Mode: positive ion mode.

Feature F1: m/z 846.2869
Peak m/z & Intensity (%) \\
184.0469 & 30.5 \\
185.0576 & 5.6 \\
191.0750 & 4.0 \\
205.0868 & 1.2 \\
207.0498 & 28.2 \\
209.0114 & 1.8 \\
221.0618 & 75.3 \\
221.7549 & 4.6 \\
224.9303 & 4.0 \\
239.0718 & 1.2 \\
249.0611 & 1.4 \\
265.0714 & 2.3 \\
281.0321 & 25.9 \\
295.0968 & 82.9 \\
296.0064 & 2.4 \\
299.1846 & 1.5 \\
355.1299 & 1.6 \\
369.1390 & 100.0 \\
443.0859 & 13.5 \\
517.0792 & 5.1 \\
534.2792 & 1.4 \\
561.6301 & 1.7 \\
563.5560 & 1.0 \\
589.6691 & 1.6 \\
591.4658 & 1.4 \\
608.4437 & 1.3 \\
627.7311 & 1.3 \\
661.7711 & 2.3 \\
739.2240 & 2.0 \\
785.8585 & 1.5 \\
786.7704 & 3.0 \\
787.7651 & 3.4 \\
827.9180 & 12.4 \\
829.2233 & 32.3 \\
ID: Likely siloxane background ion. A better scan would help confirm this. (p = 0.93). Retention time: 66.0 min.

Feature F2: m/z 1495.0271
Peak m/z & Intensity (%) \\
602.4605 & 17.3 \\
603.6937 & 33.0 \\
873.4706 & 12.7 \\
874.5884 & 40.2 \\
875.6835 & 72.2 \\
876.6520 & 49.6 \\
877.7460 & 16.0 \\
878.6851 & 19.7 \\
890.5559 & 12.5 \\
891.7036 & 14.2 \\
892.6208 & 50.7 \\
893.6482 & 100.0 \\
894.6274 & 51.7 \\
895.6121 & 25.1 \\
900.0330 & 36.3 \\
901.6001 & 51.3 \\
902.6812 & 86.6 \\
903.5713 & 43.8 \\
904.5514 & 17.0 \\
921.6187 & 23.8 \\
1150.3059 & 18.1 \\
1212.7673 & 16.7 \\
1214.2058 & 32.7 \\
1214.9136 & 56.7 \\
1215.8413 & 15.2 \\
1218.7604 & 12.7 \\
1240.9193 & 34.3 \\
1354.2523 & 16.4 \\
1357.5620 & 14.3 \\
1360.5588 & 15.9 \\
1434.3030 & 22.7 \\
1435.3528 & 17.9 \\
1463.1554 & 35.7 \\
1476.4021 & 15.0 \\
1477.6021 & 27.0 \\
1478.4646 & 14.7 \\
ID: Tentative composition C83H150NO17P2+. Much of the strong signal is not assigned to this ion. Retention time: 65.7 min.

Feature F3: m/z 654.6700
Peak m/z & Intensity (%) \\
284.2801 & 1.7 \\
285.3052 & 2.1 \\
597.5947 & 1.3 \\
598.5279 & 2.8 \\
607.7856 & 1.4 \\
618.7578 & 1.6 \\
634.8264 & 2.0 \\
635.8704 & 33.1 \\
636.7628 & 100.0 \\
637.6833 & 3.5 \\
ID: Likely inorganic or metal-containing ion. A better scan would help confirm this. (p = 0.73). Retention time: 65.9 min.

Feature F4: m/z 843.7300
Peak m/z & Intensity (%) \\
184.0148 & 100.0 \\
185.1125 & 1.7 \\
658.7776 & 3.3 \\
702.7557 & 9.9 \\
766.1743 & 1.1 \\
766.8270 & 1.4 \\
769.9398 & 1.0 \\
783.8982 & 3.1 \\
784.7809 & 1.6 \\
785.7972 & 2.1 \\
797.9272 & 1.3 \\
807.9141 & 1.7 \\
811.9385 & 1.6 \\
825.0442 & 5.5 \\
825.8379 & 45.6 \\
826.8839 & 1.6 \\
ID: Lipid SM 44:1;O2 (C49H99N2O6P, [M+H]+); chains and positions are not fixed. A better scan would help confirm this. (p = 0.91). Retention time: 65.8 min.
Annotated peaks: 184.0148 = C7H7NO3P+

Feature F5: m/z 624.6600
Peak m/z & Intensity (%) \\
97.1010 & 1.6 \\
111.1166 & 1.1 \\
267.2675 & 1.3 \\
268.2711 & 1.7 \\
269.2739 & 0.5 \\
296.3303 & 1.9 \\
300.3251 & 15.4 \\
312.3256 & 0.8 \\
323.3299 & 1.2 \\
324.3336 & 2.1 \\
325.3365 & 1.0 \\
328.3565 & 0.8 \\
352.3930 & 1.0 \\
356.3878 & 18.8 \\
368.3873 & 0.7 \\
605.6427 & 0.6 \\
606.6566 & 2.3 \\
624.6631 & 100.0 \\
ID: Tentative formulas, best first: C41H86NO2+ (score 0.54, explains 82%). Under C41H86NO2+: fragment formulas: 606.6566 C41H84NO+, 356.3878 C23H50NO+, 352.3930 C24H50N+, 328.3565 C21H46NO+, 323.3299 C22H43O+, 312.3256 C20H42NO+, 300.3251 C19H42NO+, 296.3303 C20H42N+, 267.2675 C18H35O+, 111.1166 C8H15+, 97.1010 C7H13+. Retention time: 65.6 min.

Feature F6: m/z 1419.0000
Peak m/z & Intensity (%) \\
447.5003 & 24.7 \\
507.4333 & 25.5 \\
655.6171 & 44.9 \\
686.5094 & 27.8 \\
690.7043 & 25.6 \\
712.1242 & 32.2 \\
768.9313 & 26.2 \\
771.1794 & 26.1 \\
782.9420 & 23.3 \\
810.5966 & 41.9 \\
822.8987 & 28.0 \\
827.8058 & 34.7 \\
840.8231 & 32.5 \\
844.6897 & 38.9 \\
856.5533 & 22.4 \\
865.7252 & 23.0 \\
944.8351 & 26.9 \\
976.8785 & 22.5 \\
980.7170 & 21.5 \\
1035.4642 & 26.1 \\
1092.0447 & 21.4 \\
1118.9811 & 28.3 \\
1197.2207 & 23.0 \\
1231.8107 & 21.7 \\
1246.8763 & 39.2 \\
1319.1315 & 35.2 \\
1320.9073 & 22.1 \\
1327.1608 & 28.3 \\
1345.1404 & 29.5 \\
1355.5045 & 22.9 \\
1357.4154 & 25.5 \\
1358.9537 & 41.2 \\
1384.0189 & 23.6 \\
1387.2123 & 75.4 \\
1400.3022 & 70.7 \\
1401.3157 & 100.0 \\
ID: Tentative composition C77H146NO17P2+. Much of the strong signal is not assigned to this ion. Retention time: 65.5 min.

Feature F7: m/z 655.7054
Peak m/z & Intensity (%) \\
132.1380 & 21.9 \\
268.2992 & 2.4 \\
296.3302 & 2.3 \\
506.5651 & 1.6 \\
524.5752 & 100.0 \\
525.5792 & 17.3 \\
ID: Likely inorganic or metal-containing ion. (p = 0.80). Retention time: 65.6 min.

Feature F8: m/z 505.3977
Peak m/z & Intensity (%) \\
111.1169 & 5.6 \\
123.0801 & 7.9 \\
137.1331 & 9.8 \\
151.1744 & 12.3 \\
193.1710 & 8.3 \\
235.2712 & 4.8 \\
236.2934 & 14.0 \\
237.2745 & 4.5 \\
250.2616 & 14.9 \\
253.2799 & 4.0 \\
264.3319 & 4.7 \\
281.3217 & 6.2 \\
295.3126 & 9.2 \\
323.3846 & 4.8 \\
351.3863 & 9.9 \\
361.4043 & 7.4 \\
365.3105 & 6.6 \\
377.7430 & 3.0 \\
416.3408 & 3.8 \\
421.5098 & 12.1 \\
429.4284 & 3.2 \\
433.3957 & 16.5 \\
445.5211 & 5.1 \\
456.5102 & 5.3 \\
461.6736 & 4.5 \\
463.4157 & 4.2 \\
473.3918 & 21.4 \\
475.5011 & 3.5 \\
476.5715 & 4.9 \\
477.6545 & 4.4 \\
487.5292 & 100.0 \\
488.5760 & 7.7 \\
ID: Tentative composition C30H53N2O4+. A better scan would help confirm this. Much of the strong signal is not assigned to this ion. Retention time: 65.7 min.

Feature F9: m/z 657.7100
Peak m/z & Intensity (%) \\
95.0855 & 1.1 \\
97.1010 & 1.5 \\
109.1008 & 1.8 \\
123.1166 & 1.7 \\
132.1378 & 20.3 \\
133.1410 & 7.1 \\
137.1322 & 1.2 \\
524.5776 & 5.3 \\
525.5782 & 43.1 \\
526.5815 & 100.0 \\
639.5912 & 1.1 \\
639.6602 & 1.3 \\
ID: Likely inorganic or metal-containing ion. (p = 0.80). Retention time: 65.9 min.

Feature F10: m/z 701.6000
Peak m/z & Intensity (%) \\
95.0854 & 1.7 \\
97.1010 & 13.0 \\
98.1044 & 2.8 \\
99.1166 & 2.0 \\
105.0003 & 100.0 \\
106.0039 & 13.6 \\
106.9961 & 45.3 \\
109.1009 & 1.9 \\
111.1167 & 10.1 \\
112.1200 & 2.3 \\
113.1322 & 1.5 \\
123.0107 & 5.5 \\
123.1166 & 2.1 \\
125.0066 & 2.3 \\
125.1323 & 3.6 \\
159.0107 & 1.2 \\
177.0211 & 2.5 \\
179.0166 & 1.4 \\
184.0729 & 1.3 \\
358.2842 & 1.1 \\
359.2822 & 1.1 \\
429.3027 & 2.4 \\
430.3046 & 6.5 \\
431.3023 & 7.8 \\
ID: Low-mass fragments fit 111.1167 C8H15+, 97.1010 C7H13+. Retention time: 65.5 min.

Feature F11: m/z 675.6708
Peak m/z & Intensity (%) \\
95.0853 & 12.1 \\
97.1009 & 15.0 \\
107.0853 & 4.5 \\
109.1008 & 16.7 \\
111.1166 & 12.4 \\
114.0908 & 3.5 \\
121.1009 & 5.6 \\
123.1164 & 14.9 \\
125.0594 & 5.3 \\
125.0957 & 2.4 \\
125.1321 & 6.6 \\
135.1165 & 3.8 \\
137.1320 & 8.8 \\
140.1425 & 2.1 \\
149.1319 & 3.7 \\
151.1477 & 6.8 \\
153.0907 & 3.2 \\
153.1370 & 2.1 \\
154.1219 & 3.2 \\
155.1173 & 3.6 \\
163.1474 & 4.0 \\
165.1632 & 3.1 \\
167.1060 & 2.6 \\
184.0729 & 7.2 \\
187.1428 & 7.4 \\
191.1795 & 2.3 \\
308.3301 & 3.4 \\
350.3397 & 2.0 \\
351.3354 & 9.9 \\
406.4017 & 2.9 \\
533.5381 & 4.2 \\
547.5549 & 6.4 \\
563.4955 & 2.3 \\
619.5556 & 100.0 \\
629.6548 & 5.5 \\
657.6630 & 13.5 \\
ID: Mass differences fit H2O to 657.6630. Low-mass fragments fit 151.1477 C11H19+, 137.1320 C10H17+, 125.1321 C9H17+, 123.1164 C9H15+, 121.1009 C9H13+, 111.1166 C8H15+, 109.1008 C8H13+, 97.1009 C7H13+, 95.0853 C7H11+. Retention time: 66.0 min.

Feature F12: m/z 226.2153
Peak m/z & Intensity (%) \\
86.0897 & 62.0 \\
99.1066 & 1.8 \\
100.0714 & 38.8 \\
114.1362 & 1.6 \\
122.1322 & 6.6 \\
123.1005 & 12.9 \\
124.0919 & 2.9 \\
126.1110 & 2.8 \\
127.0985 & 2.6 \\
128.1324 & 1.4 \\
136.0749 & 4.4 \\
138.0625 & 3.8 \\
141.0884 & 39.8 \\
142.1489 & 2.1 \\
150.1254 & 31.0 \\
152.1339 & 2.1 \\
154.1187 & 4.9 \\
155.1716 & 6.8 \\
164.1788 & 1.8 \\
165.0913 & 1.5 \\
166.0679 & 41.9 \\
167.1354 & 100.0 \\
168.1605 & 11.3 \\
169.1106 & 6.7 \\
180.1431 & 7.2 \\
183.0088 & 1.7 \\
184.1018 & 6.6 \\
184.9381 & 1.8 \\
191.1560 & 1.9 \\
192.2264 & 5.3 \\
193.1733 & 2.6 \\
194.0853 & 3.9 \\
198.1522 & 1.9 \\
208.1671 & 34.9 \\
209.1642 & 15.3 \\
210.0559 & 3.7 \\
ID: Tentative composition C14H28NO+. A better scan would help confirm this. Much of the strong signal is not assigned to this ion. Retention time: 66.1 min.

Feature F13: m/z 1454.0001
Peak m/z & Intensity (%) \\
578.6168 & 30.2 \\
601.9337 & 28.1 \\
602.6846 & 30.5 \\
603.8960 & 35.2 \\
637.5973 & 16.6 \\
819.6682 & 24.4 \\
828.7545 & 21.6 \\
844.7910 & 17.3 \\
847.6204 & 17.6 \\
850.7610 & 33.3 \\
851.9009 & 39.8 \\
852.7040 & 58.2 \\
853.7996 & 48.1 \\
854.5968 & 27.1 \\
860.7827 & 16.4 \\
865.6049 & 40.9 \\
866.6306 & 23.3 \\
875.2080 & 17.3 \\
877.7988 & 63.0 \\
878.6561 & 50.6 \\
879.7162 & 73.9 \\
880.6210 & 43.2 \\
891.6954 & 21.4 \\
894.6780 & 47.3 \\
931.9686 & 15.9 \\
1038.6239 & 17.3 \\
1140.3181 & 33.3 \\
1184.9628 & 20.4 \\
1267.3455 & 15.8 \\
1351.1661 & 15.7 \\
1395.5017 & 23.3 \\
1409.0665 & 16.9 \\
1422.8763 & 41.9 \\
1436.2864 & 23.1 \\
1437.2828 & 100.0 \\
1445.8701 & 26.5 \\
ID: Tentative composition C81H147O17P2+. This ion alone may not settle the call. Much of the strong signal is not assigned to this ion. Retention time: 65.8 min.

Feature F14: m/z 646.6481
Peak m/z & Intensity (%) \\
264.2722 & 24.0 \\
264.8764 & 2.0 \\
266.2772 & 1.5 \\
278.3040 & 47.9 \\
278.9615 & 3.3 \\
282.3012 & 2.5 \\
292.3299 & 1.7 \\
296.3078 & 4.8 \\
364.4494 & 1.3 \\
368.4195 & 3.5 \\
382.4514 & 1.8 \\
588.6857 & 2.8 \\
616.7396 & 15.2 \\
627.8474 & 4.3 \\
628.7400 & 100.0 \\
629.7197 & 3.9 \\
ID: Composition C43H84NO2+; not identified further. A better scan would help confirm this. Much of the strong signal is not assigned to this ion. Retention time: 65.9 min.

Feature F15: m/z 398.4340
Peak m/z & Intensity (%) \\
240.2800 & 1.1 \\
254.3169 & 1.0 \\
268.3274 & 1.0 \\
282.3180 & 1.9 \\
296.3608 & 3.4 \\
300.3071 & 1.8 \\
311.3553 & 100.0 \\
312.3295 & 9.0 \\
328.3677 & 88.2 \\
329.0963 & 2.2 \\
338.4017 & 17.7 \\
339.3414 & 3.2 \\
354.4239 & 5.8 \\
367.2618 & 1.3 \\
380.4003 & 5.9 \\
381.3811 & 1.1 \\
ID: Composition C26H56NO+; not identified further. A better scan would help confirm this. Retention time: 65.6 min.

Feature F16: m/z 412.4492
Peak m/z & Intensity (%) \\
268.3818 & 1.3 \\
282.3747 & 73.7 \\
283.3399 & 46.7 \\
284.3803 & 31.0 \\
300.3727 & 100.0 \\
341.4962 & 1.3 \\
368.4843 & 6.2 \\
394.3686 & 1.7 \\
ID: Tentative composition C27H58NO+. Retention time: 66.1 min.

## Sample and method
Species: Homo sapiens
Acquired on: LTQ Orbitrap Velos
Preparation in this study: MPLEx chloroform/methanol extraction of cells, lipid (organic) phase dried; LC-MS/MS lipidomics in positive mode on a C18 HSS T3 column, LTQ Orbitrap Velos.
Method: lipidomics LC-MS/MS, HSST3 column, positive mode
Time: 36 h
Treatment: mock infection (control)
Material: primary lung fibroblasts
Study: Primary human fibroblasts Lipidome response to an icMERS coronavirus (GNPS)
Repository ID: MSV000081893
